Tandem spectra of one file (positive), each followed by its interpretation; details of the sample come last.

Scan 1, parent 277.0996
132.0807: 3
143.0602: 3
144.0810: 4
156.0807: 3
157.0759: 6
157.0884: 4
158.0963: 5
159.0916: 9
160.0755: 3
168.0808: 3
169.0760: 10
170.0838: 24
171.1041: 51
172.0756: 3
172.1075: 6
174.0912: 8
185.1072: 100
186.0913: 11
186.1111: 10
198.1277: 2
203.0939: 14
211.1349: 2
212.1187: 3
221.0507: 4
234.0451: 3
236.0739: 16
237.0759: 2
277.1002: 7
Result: Tentative composition C14H17N2O2S+. Another ion of the same compound would help confirm this. Estimated probability 0.81. It comes off at 26.5 min.
Fragment ions: 186.0913 = C12H12NO+ (loss of C2H5NOS); 185.1072 = C12H13N2+ (loss of C2H4O2S); 169.0760 = C11H9N2+ (loss of C3H8O2S); 159.0916 = C10H11N2+ (loss of C4H6O2S); 158.0963 = C11H12N+ (loss of C3H5NO2S); 157.0759 = C10H9N2+ (loss of C4H8O2S); 144.0810 = C10H10N+ (loss of C4H7NO2S)

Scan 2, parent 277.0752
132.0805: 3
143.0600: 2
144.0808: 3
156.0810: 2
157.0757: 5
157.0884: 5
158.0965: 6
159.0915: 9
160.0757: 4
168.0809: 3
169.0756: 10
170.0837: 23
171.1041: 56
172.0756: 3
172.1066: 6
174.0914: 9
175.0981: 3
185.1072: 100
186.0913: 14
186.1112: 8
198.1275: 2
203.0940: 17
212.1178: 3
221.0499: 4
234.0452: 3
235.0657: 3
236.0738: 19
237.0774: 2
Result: Reads as calcium adduct ion (CaC14H13N4+). Estimated probability 0.53. It comes off at 26.5 min.

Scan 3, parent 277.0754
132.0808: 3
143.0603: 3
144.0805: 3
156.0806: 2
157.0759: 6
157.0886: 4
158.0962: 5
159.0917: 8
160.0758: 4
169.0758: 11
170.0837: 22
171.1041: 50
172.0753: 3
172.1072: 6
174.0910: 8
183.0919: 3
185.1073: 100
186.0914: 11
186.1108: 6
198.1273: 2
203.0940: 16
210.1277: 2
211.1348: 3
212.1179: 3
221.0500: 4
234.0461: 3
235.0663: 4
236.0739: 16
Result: Reads as calcium adduct ion (CaC14H13N4+). Estimated probability 0.53. It comes off at 26.5 min.

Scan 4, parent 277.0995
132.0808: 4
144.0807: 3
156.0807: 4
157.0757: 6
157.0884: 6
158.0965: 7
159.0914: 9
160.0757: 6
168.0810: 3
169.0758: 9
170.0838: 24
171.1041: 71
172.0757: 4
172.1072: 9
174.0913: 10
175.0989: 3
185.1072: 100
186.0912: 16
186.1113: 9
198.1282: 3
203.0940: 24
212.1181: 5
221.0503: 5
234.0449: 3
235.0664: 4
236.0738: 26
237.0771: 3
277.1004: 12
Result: Tentative composition C14H17N2O2S+. Another ion of the same compound would help confirm this. Estimated probability 0.80. It comes off at 26.5 min.
Fragment ions: 186.0912 = C12H12NO+ (loss of C2H5NOS); 185.1072 = C12H13N2+ (loss of C2H4O2S); 172.0757 = C11H10NO+ (loss of C3H7NOS); 169.0758 = C11H9N2+ (loss of C3H8O2S); 160.0757 = C10H10NO+ (loss of C4H7NOS); 159.0914 = C10H11N2+ (loss of C4H6O2S); 158.0965 = C11H12N+ (loss of C3H5NO2S); 157.0757 = C10H9N2+ (loss of C4H8O2S)

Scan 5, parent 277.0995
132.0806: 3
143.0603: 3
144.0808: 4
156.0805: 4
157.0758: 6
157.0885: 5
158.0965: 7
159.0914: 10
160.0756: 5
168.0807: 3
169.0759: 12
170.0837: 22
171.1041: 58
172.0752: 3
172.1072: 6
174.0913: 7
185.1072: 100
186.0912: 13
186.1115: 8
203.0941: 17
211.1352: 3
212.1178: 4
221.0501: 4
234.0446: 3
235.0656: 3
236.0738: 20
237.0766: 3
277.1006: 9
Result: Tentative composition C14H17N2O2S+. Another ion of the same compound would help confirm this. Estimated probability 0.69. It comes off at 26.5 min.
Fragment ions: 186.0912 = C12H12NO+ (loss of C2H5NOS); 185.1072 = C12H13N2+ (loss of C2H4O2S); 169.0759 = C11H9N2+ (loss of C3H8O2S); 160.0756 = C10H10NO+ (loss of C4H7NOS); 159.0914 = C10H11N2+ (loss of C4H6O2S); 158.0965 = C11H12N+ (loss of C3H5NO2S); 157.0758 = C10H9N2+ (loss of C4H8O2S)

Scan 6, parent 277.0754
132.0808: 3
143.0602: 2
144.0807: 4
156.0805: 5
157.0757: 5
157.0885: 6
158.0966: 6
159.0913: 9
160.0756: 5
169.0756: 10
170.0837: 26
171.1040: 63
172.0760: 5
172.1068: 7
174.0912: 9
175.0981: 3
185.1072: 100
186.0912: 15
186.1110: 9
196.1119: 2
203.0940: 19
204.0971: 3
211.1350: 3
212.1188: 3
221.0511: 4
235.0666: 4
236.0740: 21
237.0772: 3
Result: Reads as calcium adduct ion (CaC14H13N4+). Estimated probability 0.53. It comes off at 26.5 min.

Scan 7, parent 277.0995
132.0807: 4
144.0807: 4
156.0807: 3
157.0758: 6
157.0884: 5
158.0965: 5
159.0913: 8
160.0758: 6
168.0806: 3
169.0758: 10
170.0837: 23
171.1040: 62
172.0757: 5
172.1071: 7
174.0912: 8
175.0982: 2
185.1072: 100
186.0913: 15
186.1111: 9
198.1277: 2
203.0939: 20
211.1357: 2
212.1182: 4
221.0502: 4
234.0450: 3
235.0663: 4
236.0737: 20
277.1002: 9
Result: Tentative composition C14H17N2O2S+. Another ion of the same compound would help confirm this. Estimated probability 0.75. It comes off at 26.5 min.
Fragment ions: 186.0913 = C12H12NO+ (loss of C2H5NOS); 185.1072 = C12H13N2+ (loss of C2H4O2S); 172.0757 = C11H10NO+ (loss of C3H7NOS); 169.0758 = C11H9N2+ (loss of C3H8O2S); 160.0758 = C10H10NO+ (loss of C4H7NOS); 159.0913 = C10H11N2+ (loss of C4H6O2S); 158.0965 = C11H12N+ (loss of C3H5NO2S); 157.0758 = C10H9N2+ (loss of C4H8O2S); 144.0807 = C10H10N+ (loss of C4H7NO2S)

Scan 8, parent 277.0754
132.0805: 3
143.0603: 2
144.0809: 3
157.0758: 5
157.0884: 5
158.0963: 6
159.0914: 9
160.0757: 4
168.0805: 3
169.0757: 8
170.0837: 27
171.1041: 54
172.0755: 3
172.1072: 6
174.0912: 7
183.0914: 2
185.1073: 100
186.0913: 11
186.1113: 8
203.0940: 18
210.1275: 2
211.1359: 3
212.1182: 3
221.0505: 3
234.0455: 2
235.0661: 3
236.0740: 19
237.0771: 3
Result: Reads as calcium adduct ion (CaC14H13N4+). Estimated probability 0.53. It comes off at 26.5 min.

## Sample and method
Source given for the study: environmental samples
Material: fracking fluid
Method: carbonyl derivatization
Dataset: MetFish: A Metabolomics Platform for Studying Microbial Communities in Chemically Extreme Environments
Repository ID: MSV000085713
